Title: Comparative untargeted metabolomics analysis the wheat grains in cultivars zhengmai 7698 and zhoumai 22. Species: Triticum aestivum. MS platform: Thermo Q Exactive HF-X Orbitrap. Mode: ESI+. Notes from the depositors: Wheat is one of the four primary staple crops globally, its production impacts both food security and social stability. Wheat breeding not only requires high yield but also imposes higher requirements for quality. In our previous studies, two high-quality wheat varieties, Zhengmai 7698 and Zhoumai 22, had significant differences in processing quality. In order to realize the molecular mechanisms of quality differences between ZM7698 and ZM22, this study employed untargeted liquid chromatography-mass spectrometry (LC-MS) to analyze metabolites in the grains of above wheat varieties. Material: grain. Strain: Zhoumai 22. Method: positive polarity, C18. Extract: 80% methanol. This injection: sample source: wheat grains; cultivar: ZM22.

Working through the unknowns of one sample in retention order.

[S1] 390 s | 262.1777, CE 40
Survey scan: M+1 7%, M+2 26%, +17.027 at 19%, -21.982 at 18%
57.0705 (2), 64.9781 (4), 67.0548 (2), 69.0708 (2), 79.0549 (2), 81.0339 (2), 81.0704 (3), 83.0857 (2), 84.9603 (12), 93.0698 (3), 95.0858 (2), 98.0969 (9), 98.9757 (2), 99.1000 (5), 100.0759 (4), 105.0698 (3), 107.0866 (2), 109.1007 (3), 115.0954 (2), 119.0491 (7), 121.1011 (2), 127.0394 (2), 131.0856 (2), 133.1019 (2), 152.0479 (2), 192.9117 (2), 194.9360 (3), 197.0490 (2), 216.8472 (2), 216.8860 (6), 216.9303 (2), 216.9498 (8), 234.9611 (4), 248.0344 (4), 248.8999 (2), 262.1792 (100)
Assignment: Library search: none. No formula scored well. Small ions: 121.1011 C9H13+, 100.0759 C5H10NO+, 98.0969 C6H12N+, 95.0858 C7H11+, 93.0698 C7H9+, 83.0857 C6H11+, 81.0704 C6H9+, 81.0339 C5H5O+, 79.0549 C6H7+, 67.0548 C5H7+, 57.0705 C4H9+.

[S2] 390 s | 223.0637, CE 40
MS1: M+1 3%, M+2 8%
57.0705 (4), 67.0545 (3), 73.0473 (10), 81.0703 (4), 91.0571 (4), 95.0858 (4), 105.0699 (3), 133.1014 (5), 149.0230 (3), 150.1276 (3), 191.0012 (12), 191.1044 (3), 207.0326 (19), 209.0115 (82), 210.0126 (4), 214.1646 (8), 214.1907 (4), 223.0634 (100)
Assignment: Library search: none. No formula scored well. Small ions: 81.0703 C6H9+, 57.0705 C4H9+.

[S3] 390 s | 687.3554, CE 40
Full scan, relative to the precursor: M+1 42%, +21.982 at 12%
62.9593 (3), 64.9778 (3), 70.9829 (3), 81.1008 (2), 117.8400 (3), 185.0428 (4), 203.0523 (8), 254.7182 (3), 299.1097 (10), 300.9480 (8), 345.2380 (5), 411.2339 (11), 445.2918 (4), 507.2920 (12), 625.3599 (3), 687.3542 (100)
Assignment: Best ion formula, uncertain: C32H56NaO14+.

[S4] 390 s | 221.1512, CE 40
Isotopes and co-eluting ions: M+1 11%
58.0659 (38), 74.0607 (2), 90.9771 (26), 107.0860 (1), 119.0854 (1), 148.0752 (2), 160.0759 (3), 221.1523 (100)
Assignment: Best ion formula, uncertain: C12H22NaO2+. This spectrum alone may not be enough to confirm it.

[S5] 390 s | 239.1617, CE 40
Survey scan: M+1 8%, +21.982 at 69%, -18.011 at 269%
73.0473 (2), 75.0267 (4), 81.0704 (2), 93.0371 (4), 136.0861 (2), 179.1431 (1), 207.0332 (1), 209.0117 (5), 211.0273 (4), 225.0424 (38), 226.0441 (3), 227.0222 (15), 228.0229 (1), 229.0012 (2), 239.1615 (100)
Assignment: Reads as siloxane background ion. (p = 0.95)

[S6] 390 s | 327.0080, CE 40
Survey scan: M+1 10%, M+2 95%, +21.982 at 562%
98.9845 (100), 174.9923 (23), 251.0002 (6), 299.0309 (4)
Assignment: Best ion formula, uncertain: C9H19Cl3O4P+. (p = 0.80).
Candidates for C9H18Cl3O4P [M+H]+, with the chance of each: Tris(2-chloropropyl) phosphate, CC(Cl)COP(=O)(OCC(C)Cl)OCC(C)Cl (0.38) | Tris(1-chloro-2-propyl)phosphate, CC(CCl)OP(=O)(OC(C)CCl)OC(C)CCl (0.17) | bis(1-chloropropan-2-yl) 2-chloropropyl phosphate, CC(Cl)COP(=O)(OC(C)CCl)OC(C)CCl (0.06) | 1-chloropropan-2-yl bis(2-chloropropyl) phosphate, CC(Cl)COP(=O)(OCC(C)Cl)OC(C)CCl (0.04) | Tris(3-chloropropyl) phosphate, O=P(OCCCCl)(OCCCCl)OCCCCl (0.04) | something else (0.31)

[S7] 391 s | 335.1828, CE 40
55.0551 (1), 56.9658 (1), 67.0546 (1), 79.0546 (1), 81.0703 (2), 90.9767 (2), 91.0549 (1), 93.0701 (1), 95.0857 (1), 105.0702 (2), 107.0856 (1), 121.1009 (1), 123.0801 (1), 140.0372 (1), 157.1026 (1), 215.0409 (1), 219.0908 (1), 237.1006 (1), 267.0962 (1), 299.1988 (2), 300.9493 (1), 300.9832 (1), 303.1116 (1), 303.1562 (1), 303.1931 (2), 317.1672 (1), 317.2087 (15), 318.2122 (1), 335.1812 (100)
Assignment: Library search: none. No formula scored well. Small ions: 121.1009 C9H13+, 105.0702 C8H9+, 95.0857 C7H11+, 93.0701 C7H9+, 81.0703 C6H9+, 79.0546 C6H7+, 67.0546 C5H7+. The spectrum may be mixed.

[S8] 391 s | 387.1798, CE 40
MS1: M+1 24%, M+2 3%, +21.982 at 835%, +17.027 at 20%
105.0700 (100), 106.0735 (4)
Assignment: [M+H]+ of C22H26O6; best candidate, uncertain: Cc1ccc(C2OC3COC(c4ccc(C)cc4)OC3C(C(O)CO)O2)cc1. (p = 0.59).
Peaks: m/z 105.0700 C8H9+
Candidates for C22H26O6 [M+H]+, with the chance of each: Cc1ccc(C2OC3COC(c4ccc(C)cc4)OC3C(C(O)CO)O2)cc1 (0.59) | something else (0.41)

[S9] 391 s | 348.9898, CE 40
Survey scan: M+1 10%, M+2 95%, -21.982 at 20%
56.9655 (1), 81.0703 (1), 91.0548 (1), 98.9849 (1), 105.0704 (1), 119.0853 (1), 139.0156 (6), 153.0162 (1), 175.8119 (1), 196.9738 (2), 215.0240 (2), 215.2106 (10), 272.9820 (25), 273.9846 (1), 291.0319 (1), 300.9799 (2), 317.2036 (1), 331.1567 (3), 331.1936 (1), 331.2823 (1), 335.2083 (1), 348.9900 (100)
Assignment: Tentatively Tris(1-chloro-2-propyl)phosphate, CC(CCl)OP(=O)(OC(C)CCl)OC(C)CCl or a related isomer (C9H18Cl3O4P, [M+Na]+). (p = 0.70).
Peaks: m/z 348.9900 C9H18Cl3NaO4P+ (precursor) | m/z 291.0319 C9H18Cl2O4P+ (loss of ClNa) | m/z 119.0853 C9H11+ | m/z 105.0704 C8H9+ | m/z 91.0548 C7H7+ | m/z 81.0703 C6H9+
Candidates for C9H18Cl3O4P [M+Na]+, with the chance of each: Tris(1-chloro-2-propyl)phosphate, CC(CCl)OP(=O)(OC(C)CCl)OC(C)CCl (0.44) | Tris(3-chloropropyl) phosphate, O=P(OCCCCl)(OCCCCl)OCCCCl (0.07) | bis(1-chloropropan-2-yl) 2-chloropropyl phosphate, CC(Cl)COP(=O)(OC(C)CCl)OC(C)CCl (0.06) | Tris(2-chloropropyl) phosphate, CC(Cl)COP(=O)(OCC(C)Cl)OCC(C)Cl (0.06) | something else (0.37)

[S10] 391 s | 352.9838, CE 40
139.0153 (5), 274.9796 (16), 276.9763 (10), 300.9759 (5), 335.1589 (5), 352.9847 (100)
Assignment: Reads as inorganic or metal-containing ion. (p = 0.80) The spectrum may be mixed.

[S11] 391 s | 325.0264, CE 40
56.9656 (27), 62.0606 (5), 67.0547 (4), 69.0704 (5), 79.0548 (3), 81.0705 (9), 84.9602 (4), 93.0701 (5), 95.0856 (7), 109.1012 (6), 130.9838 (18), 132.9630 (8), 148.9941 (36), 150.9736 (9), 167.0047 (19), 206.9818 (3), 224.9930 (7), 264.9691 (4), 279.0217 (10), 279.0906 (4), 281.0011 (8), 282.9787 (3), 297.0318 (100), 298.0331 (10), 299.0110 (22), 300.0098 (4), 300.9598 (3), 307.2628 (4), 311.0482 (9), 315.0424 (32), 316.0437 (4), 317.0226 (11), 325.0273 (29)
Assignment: Probably not a sample metabolite as such: calcium adduct ion, CaC9H17O8S+. (p = 0.63) The spectrum may be mixed.

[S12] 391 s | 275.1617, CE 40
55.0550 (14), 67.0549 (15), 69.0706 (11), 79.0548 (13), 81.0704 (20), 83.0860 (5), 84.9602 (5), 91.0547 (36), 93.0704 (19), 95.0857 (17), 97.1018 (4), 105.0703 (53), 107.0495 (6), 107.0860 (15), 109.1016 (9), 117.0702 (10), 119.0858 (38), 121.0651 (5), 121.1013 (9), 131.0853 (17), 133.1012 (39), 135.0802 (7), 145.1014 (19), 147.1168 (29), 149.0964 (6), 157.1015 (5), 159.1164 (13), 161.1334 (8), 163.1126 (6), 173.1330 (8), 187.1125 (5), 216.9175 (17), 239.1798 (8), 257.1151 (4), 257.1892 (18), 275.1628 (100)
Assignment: Best ion formula, uncertain: C15H24NaO3+. This scan alone may not settle the call. (p = 0.76) The spectrum may be mixed.
Peaks: m/z 275.1628 C15H24NaO3+ (precursor) | m/z 187.1125 C13H15O+ (loss of C2H9NaO2) | m/z 173.1330 C13H17+ (loss of C2H7NaO3) | m/z 163.1126 C11H15O+ (loss of C4H9NaO2) | m/z 161.1334 C12H17+ (loss of C3H7NaO3) | m/z 159.1164 C12H15+ (loss of C3H9NaO3) | m/z 157.1015 C12H13+ (loss of C3H11NaO3) | m/z 149.0964 C10H13O+ (loss of C5H11NaO2) | m/z 147.1168 C11H15+ (loss of C4H9NaO3) | m/z 145.1014 C11H13+ (loss of C4H11NaO3) | m/z 135.0802 C9H11O+ (loss of C6H13NaO2) | m/z 133.1012 C10H13+ (loss of C5H11NaO3) | m/z 131.0853 C10H11+ (loss of C5H13NaO3) | m/z 121.1013 C9H13+ (loss of C6H11NaO3) | m/z 121.0651 C8H9O+ (loss of C7H15NaO2) | m/z 119.0858 C9H11+ (loss of C6H13NaO3) | m/z 117.0702 C9H9+ (loss of C6H15NaO3) | m/z 109.1016 C8H13+ (loss of C7H11NaO3) | m/z 107.0860 C8H11+ (loss of C7H13NaO3) | m/z 107.0495 C7H7O+ (loss of C8H17NaO2) | m/z 105.0703 C8H9+ (loss of C7H15NaO3) | m/z 97.1018 C7H13+ (loss of C8H11NaO3) | m/z 95.0857 C7H11+ (loss of C8H13NaO3) | m/z 93.0704 C7H9+ (loss of C8H15NaO3) | m/z 91.0547 C7H7+ (loss of C8H17NaO3) | m/z 83.0860 C6H11+ (loss of C9H13NaO3) | m/z 81.0704 C6H9+ (loss of C9H15NaO3) | m/z 79.0548 C6H7+ (loss of C9H17NaO3) | m/z 69.0706 C5H9+ | m/z 67.0549 C5H7+ | m/z 55.0550 C4H7+

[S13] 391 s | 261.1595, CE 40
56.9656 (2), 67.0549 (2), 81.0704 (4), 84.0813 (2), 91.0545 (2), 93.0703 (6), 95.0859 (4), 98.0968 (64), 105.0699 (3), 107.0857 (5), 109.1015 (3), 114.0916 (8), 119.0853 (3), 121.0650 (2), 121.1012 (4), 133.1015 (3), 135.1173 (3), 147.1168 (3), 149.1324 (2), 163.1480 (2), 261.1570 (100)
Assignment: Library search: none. Tentative formulas, best first: C15H21N2O2+ (score 0.68, explains 96%). If right, neutral C15H20N2O2, [M+H]+. If C15H21N2O2+: fragment formulas: 147.1168 C11H15+, 135.1173 C10H15+, 133.1015 C10H13+, 121.1012 C9H13+, 119.0853 C9H11+, 114.0916 C6H12NO+, 109.1015 C8H13+, 107.0857 C8H11+, 105.0699 C8H9+, 98.0968 C6H12N+, 95.0859 C7H11+, 93.0703 C7H9+, 81.0704 C6H9+. The spectrum may be mixed.

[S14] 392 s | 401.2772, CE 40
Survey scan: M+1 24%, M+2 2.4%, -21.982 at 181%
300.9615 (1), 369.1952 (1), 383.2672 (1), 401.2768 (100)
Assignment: Best ion formula, uncertain: C22H38N2NaO3+.

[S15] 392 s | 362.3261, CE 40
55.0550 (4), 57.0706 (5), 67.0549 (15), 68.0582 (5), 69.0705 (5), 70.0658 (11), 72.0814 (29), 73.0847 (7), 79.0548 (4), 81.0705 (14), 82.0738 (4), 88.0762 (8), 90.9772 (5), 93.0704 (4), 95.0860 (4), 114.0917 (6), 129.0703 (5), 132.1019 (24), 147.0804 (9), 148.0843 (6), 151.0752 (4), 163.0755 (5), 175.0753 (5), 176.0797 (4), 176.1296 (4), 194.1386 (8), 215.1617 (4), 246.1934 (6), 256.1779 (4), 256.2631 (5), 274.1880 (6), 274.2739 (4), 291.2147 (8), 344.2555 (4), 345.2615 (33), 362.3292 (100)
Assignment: Ion C20H44NO4+, likely [M]+ of C20H44NO4; structure open. This scan alone may not settle the call. (p = 0.90) The spectrum may be mixed.
Peaks: m/z 362.3292 C20H44NO4+ (precursor) | m/z 274.2739 C16H36NO2+ (loss of C4H8O2) | m/z 194.1386 C8H20NO4+ (loss of C12H24) | m/z 176.1296 C8H18NO3+ (loss of C12H26O) | m/z 132.1019 C6H14NO2+ | m/z 114.0917 C6H12NO+ | m/z 95.0860 C7H11+ | m/z 93.0704 C7H9+ | m/z 88.0762 C4H10NO+ | m/z 81.0705 C6H9+ | m/z 79.0548 C6H7+ | m/z 72.0814 C4H10N+ | m/z 70.0658 C4H8N+ | m/z 69.0705 C5H9+ | m/z 67.0549 C5H7+ | m/z 57.0706 C4H9+ | m/z 55.0550 C4H7+
Candidates for C20H44NO4 [M]+, with the chance of each: CCCCCCCCCCCC[N+](CCO)(CCO)CCOCCO (in silico) (0.17) | something else (0.83)

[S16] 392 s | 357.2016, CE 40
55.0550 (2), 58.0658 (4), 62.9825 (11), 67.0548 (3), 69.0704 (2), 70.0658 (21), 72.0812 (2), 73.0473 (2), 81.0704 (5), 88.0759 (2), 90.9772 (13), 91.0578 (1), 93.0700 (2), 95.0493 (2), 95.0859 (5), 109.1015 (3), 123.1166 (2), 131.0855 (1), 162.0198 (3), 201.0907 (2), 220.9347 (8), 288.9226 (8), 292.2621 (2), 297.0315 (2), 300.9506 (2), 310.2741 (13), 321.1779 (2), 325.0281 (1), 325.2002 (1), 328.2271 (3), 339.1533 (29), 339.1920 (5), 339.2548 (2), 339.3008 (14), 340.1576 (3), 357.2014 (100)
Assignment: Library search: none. No formula scored well. Small ions: 131.0855 C10H11+, 123.1166 C9H15+, 109.1015 C8H13+, 95.0859 C7H11+, 95.0493 C6H7O+, 93.0700 C7H9+, 88.0759 C4H10NO+, 81.0704 C6H9+, 72.0812 C4H10N+, 70.0658 C4H8N+, 69.0704 C5H9+, 67.0548 C5H7+, 58.0658 C3H8N+, 55.0550 C4H7+. Possible markers: 70.0658 (proline immonium). The spectrum may be mixed.
